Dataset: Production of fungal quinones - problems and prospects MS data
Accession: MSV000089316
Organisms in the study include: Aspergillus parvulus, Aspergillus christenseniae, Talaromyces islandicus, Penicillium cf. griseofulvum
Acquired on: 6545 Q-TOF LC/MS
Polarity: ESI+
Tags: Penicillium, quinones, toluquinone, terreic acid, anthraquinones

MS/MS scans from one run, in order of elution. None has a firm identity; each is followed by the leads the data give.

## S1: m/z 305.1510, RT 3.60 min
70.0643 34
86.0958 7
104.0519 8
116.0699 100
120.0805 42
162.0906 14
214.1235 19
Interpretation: Likely CC(=O)NC(Cc1ccccc1)C(=O)N1CCCC1C(=O)O or a close isomer (C16H20N2O4, [M+H]+). Likely class: Carboxylic acids and derivatives. Confidence 0.74.
Fragment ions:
162.0906 C10H12NO+
120.0805 C8H10N+
116.0699 C5H10NO2+
86.0958 C5H12N+
70.0643 C4H8N+
Structure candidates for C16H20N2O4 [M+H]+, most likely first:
CC(=O)NC(Cc1ccccc1)C(=O)N1CCCC1C(=O)O (0.74)
something else (0.26)

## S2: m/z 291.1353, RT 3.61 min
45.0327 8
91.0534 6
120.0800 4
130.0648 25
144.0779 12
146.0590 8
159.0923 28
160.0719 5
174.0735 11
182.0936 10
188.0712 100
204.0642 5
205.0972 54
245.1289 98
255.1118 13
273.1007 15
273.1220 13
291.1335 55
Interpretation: Composition C15H19N2O4+; not identified further. Likely class: Carboxylic acids and derivatives. Confidence 1.00.
Fragment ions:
291.1335 C15H19N2O4+ (precursor)
273.1220 C15H17N2O3+
255.1118 C15H15N2O2+
245.1289 C14H17N2O2+
205.0972 C11H13N2O2+
204.0642 C11H10NO3+
182.0936 C10H14O3+•
146.0590 C9H8NO+
130.0648 C9H8N+
120.0800 C8H10N+
91.0534 C7H7+
45.0327 C2H5O+

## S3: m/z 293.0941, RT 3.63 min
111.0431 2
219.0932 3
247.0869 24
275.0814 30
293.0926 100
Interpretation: Tentative composition C14H14FN2O4+. Confidence 0.51.
Fragment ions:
293.0926 C14H14FN2O4+ (precursor)
275.0814 C14H12FN2O3+
247.0869 C13H12FN2O2+
219.0932 C12H12FN2O+
111.0431 C6H7O2+
Structure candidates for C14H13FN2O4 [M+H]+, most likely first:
O=C(O)c1c[nH]c2cc(N3CCOCC3)c(F)cc2c1=O (0.16)
something else (0.84)

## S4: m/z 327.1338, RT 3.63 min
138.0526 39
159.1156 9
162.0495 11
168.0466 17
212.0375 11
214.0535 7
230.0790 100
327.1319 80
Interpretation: Tentatively CC(=O)NC(Cc1ccccc1)C(=O)N1CCCC1C(=O)O or a related isomer (C16H20N2O4, [M+Na]+). Likely class: Carboxylic acids and derivatives. Confidence 0.69.
Fragment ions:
327.1319 C16H20N2NaO4+ (precursor)
230.0790 C11H13NNaO3+
159.1156 C12H15+
138.0526 C5H9NNaO2+
Structure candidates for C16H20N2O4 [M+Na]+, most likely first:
CC(=O)NC(Cc1ccccc1)C(=O)N1CCCC1C(=O)O (0.69)
something else (0.31)

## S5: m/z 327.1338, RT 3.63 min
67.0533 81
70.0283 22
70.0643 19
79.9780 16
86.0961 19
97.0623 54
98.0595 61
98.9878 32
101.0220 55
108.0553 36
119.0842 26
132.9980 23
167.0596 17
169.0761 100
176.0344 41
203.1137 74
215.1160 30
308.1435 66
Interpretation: Tentatively CC(=O)NC(Cc1ccccc1)C(=O)N1CCCC1C(=O)O or a related isomer (C16H20N2O4, [M+Na]+). Likely class: Carboxylic acids and derivatives. This scan alone may not settle the call. Confidence 0.67.
Fragment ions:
215.1160 C11H16N2NaO+
176.0344 C9H6NO3+
169.0761 C11H9N2+
167.0596 C11H7N2+
98.0595 C5H8NO+
97.0623 C4H10NaO+
86.0961 C5H12N+
70.0643 C4H8N+
70.0283 C3H4NO+
67.0533 C5H7+
Structure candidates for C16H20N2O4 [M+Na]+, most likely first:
CC(=O)NC(Cc1ccccc1)C(=O)N1CCCC1C(=O)O (0.67)
something else (0.33)

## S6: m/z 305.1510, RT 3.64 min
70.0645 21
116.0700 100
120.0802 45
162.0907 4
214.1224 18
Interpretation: Likely CC(=O)NC(Cc1ccccc1)C(=O)N1CCCC1C(=O)O or a close isomer (C16H20N2O4, [M+H]+). Likely class: Carboxylic acids and derivatives. Confidence 0.73.
Fragment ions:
214.1224 C14H16NO+
162.0907 C10H12NO+
120.0802 C8H10N+
116.0700 C5H10NO2+
70.0645 C4H8N+
Structure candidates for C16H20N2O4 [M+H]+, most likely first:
CC(=O)NC(Cc1ccccc1)C(=O)N1CCCC1C(=O)O (0.73)
something else (0.27)

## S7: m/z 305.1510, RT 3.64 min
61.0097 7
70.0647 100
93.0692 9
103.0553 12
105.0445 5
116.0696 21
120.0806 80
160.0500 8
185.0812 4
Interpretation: Tentatively CC(=O)NC(Cc1ccccc1)C(=O)N1CCCC1C(=O)O or a related isomer (C16H20N2O4, [M+H]+). Likely class: Carboxylic acids and derivatives. Confidence 0.60.
Fragment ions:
185.0812 C9H13O4+
120.0806 C8H10N+
116.0696 C5H10NO2+
105.0445 C6H5N2+
93.0692 C7H9+
70.0647 C4H8N+
Structure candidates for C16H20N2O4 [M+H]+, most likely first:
CC(=O)NC(Cc1ccccc1)C(=O)N1CCCC1C(=O)O (0.60)
something else (0.40)

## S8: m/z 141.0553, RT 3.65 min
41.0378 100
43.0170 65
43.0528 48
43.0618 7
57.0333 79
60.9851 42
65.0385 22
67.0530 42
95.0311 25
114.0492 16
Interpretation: Tentative composition C7H9O3+. Confidence 0.89.
Fragment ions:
65.0385 C5H5+
57.0333 C3H5O+
43.0170 C2H3O+
41.0378 C3H5+

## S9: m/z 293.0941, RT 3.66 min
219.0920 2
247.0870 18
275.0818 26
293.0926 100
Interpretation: Tentative composition C14H14FN2O4+. Confidence 0.51.
Fragment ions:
293.0926 C14H14FN2O4+ (precursor)
275.0818 C14H12FN2O3+
247.0870 C13H12FN2O2+
219.0920 C12H12FN2O+
Structure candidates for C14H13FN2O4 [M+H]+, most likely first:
O=C(O)c1c[nH]c2cc(N3CCOCC3)c(F)cc2c1=O (0.16)
something else (0.84)

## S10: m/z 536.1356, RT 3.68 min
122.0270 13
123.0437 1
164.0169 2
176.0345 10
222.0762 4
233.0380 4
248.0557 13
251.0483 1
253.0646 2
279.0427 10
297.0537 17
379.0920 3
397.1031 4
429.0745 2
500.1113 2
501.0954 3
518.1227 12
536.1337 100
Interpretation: Likely formula C23H25N3O10S ([M+H]+, ion C23H26N3O10S+). Confidence 0.78.
Fragment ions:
536.1337 C23H26N3O10S+ (precursor)
518.1227 C23H24N3O9S+
501.0954 C23H21N2O9S+
500.1113 C23H22N3O8S+
429.0745 C20H17N2O7S+
379.0920 C20H15N2O6+
248.0557 C12H10NO5+
222.0762 C11H12NO4+
176.0345 C9H6NO3+
164.0169 C8H6NOS+
123.0437 C7H7O2+
122.0270 C3H8NO2S+

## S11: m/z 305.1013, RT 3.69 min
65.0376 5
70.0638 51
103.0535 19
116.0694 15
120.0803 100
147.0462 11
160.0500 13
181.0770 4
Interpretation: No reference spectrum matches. No confident formula. By mass alone: 120.0803 C8H10N+, 116.0694 C5H10NO2+, 103.0535 C8H7+. Possible markers: 120.0803 (phenylalanine immonium).

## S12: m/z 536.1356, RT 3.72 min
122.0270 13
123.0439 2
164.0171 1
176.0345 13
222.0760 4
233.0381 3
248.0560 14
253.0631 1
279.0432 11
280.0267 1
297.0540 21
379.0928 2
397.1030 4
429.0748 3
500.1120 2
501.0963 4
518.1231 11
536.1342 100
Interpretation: Likely formula C23H25N3O10S ([M+H]+, ion C23H26N3O10S+). Confidence 0.78.
Fragment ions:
536.1342 C23H26N3O10S+ (precursor)
518.1231 C23H24N3O9S+
501.0963 C23H21N2O9S+
500.1120 C23H22N3O8S+
429.0748 C20H17N2O7S+
280.0267 C12H10NO5S+
248.0560 C12H10NO5+
222.0760 C11H12NO4+
176.0345 C9H6NO3+
123.0439 C7H7O2+
122.0270 C3H8NO2S+

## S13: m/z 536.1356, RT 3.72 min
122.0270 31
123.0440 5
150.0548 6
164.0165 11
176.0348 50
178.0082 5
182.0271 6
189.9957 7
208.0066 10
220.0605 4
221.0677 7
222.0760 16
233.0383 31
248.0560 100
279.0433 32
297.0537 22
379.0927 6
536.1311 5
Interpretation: Likely formula C23H25N3O10S ([M+H]+, ion C23H26N3O10S+). Confidence 0.76.
Fragment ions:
536.1311 C23H26N3O10S+ (precursor)
248.0560 C12H10NO5+
222.0760 C11H12NO4+
220.0605 C11H10NO4+
208.0066 C9H6NO3S+
182.0271 C8H8NO2S+
178.0082 C3H4N3O6+
176.0348 C9H6NO3+
164.0165 C8H6NOS+
150.0548 C8H8NO2+
123.0440 C7H7O2+
122.0270 C3H8NO2S+

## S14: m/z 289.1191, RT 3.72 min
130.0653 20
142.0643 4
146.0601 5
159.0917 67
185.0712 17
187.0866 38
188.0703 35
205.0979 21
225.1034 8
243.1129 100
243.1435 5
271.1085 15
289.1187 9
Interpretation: Likely 3-(1H-indol-3-yl)-2-(3-oxobutanoylamino)propanoic acid, CC(=O)CC(=O)NC(Cc1c[nH]c2ccccc12)C(=O)O (C15H16N2O4, [M+H]+). Likely class: Carboxylic acids and derivatives. Confidence 0.75.
Fragment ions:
289.1187 C15H17N2O4+ (precursor)
271.1085 C15H15N2O3+
243.1129 C14H15N2O2+
188.0703 C11H10NO2+ from *C(Cc1c[nH]c2ccccc12)C(=O)O
187.0866 C11H11N2O+
185.0712 C11H9N2O+
159.0917 C10H11N2+ tryptophan immonium
146.0601 C9H8NO+
142.0643 C10H8N+
130.0653 C9H8N+ indolylmethyl (quinolinium)
Structure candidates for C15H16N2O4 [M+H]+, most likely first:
3-(1H-indol-3-yl)-2-(3-oxobutanoylamino)propanoic acid, CC(=O)CC(=O)NC(Cc1c[nH]c2ccccc12)C(=O)O (0.75)
something else (0.25)

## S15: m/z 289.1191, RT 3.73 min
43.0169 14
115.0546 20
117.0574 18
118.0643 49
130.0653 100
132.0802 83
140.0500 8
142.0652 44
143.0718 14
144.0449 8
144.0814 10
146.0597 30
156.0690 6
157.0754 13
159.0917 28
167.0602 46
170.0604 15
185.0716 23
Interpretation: Likely 3-(1H-indol-3-yl)-2-(3-oxobutanoylamino)propanoic acid, CC(=O)CC(=O)NC(Cc1c[nH]c2ccccc12)C(=O)O (C15H16N2O4, [M+H]+). Likely class: Carboxylic acids and derivatives. Confidence 0.73.
Fragment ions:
170.0604 C11H8NO+
167.0602 C11H7N2+
159.0917 C10H11N2+ tryptophan immonium
157.0754 C10H9N2+
146.0597 C9H8NO+
144.0449 C9H6NO+
143.0718 C10H9N+•
142.0652 C10H8N+
140.0500 C10H6N+
132.0802 C9H10N+ from *Cc1c[nH]c2ccccc12
130.0653 C9H8N+ indolylmethyl (quinolinium)
118.0643 C8H8N+ from *c1c[nH]c2ccccc12
117.0574 C8H7N+•
115.0546 C9H7+
43.0169 C2H3O+
Structure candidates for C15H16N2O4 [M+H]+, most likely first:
3-(1H-indol-3-yl)-2-(3-oxobutanoylamino)propanoic acid, CC(=O)CC(=O)NC(Cc1c[nH]c2ccccc12)C(=O)O (0.73)
something else (0.27)

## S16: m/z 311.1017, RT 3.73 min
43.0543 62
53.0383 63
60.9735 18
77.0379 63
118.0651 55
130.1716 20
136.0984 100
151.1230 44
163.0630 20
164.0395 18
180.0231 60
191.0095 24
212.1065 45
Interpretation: Likely formula C15H16N2O4 ([M+Na]+, ion C15H16N2NaO4+). Likely class: Carboxylic acids and derivatives. This scan alone may not settle the call. Confidence 0.92.
Fragment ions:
212.1065 C14H14NO+
163.0630 C9H9NO2+•
136.0984 C8H12N2+•
118.0651 C8H8N+
77.0379 C6H5+
53.0383 C4H5+
43.0543 C3H7+
Structure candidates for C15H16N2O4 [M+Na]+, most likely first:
3-(1H-indol-3-yl)-2-(3-oxobutanoylamino)propanoic acid, CC(=O)CC(=O)NC(Cc1c[nH]c2ccccc12)C(=O)O (0.45)
3-(1H-indol-3-yl)-2-(4-oxobutanoylamino)propanoic acid, O=CCCC(=O)NC(Cc1c[nH]c2ccccc12)C(=O)O (0.18)
something else (0.37)

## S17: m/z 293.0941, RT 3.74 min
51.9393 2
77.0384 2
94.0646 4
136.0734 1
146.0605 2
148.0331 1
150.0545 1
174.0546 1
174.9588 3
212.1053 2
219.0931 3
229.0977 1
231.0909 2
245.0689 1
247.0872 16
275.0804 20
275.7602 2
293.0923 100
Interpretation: Tentative composition C14H14FN2O4+. Confidence 0.51.
Fragment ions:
293.0923 C14H14FN2O4+ (precursor)
275.0804 C14H12FN2O3+
247.0872 C13H12FN2O2+
231.0909 C13H12FN2O+
219.0931 C12H12FN2O+
212.1053 C14H14NO+
174.0546 C10H8NO2+
150.0545 C8H8NO2+
94.0646 C6H8N+
77.0384 C6H5+
Structure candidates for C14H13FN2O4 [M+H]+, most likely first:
O=C(O)c1c[nH]c2cc(N3CCOCC3)c(F)cc2c1=O (0.15)
something else (0.85)

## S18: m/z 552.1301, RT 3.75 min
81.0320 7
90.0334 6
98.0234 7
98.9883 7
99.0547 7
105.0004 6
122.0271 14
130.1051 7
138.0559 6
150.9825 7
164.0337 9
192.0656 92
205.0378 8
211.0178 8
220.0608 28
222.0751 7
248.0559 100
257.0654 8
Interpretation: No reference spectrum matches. No confident formula. By mass alone: 99.0547 C4H7N2O+, 98.0234 C4H4NO2+, 90.0334 C6H4N+.

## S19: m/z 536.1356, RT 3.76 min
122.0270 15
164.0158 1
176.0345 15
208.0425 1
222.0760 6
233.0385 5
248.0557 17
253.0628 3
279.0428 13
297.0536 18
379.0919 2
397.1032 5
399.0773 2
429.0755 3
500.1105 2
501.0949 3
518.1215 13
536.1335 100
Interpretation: Likely formula C23H25N3O10S ([M+H]+, ion C23H26N3O10S+). Confidence 0.78.
Fragment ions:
536.1335 C23H26N3O10S+ (precursor)
518.1215 C23H24N3O9S+
501.0949 C23H21N2O9S+
500.1105 C23H22N3O8S+
429.0755 C20H17N2O7S+
379.0919 C20H15N2O6+
248.0557 C12H10NO5+
222.0760 C11H12NO4+
208.0425 C10H10NO2S+
176.0345 C9H6NO3+
164.0158 C8H6NOS+
122.0270 C3H8NO2S+

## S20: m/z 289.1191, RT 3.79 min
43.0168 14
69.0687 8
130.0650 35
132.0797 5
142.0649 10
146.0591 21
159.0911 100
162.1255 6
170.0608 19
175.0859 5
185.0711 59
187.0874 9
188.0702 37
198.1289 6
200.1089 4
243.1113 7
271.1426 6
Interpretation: Likely 3-(1H-indol-3-yl)-2-(3-oxobutanoylamino)propanoic acid, CC(=O)CC(=O)NC(Cc1c[nH]c2ccccc12)C(=O)O (C15H16N2O4, [M+H]+). Likely class: Carboxylic acids and derivatives. Confidence 0.73.
Fragment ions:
243.1113 C14H15N2O2+
188.0702 C11H10NO2+ from *C(Cc1c[nH]c2ccccc12)C(=O)O
185.0711 C11H9N2O+
175.0859 C10H11N2O+
159.0911 C10H11N2+ tryptophan immonium
146.0591 C9H8NO+
142.0649 C10H8N+
132.0797 C9H10N+ from *Cc1c[nH]c2ccccc12
130.0650 C9H8N+ indolylmethyl (quinolinium)
69.0687 C5H9+
43.0168 C2H3O+
Structure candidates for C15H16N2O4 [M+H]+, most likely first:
3-(1H-indol-3-yl)-2-(3-oxobutanoylamino)propanoic acid, CC(=O)CC(=O)NC(Cc1c[nH]c2ccccc12)C(=O)O (0.73)
something else (0.27)

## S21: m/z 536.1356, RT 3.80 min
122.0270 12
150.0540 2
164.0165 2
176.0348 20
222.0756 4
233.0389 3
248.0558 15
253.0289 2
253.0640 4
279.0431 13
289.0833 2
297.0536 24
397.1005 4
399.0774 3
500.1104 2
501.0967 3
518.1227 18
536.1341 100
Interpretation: Likely formula C23H25N3O10S ([M+H]+, ion C23H26N3O10S+). Confidence 0.77.
Fragment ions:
536.1341 C23H26N3O10S+ (precursor)
518.1227 C23H24N3O9S+
501.0967 C23H21N2O9S+
500.1104 C23H22N3O8S+
399.0774 C20H17NO6S+•
397.1005 C20H17N2O7+
289.0833 C11H17N2O5S+
248.0558 C12H10NO5+
222.0756 C11H12NO4+
164.0165 C8H6NOS+
150.0540 C8H8NO2+
122.0270 C3H8NO2S+

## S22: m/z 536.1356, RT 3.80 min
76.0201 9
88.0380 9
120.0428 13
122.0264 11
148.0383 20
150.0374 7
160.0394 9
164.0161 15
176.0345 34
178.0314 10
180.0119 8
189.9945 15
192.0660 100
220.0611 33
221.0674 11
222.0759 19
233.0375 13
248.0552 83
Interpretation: Likely formula C23H25N3O10S ([M+H]+, ion C23H26N3O10S+). This scan alone may not settle the call. Confidence 0.72.
Fragment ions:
222.0759 C11H12NO4+
220.0611 C11H10NO4+
192.0660 C10H10NO3+
180.0119 C8H6NO2S+
178.0314 C9H8NOS+
176.0345 C9H6NO3+
164.0161 C8H6NOS+
160.0394 C9H6NO2+
150.0374 C8H8NS+
148.0383 C8H6NO2+
122.0264 C3H8NO2S+

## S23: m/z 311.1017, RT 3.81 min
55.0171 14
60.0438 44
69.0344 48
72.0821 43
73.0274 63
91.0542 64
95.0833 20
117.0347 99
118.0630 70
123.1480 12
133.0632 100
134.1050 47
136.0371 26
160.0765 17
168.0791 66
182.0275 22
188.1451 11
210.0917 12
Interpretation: Composition C15H16N2NaO4+; not identified further. This scan alone may not settle the call.

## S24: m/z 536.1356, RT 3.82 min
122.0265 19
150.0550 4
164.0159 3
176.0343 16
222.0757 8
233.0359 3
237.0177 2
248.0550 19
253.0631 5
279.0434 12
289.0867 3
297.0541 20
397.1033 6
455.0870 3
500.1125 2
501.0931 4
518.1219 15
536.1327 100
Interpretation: Likely formula C23H25N3O10S ([M+H]+, ion C23H26N3O10S+). Confidence 0.76.
Fragment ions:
536.1327 C23H26N3O10S+ (precursor)
518.1219 C23H24N3O9S+
501.0931 C23H21N2O9S+
500.1125 C23H22N3O8S+
222.0757 C11H12NO4+
176.0343 C9H6NO3+
164.0159 C8H6NOS+
150.0550 C8H8NO2+
122.0265 C3H8NO2S+

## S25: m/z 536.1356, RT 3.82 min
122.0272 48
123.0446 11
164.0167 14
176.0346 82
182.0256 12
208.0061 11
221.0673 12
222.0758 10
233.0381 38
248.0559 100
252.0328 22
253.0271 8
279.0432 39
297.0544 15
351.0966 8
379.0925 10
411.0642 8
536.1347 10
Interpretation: Likely formula C23H25N3O10S ([M+H]+, ion C23H26N3O10S+). Confidence 0.74.
Fragment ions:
536.1347 C23H26N3O10S+ (precursor)
411.0642 C20H15N2O6S+
379.0925 C20H15N2O6+
351.0966 C19H15N2O5+
252.0328 C11H10NO4S+
248.0559 C12H10NO5+
222.0758 C11H12NO4+
221.0673 C11H11NO4+•
208.0061 C9H6NO3S+
182.0256 C8H8NO2S+
176.0346 C9H6NO3+
164.0167 C8H6NOS+
123.0446 C7H7O2+
122.0272 C3H8NO2S+
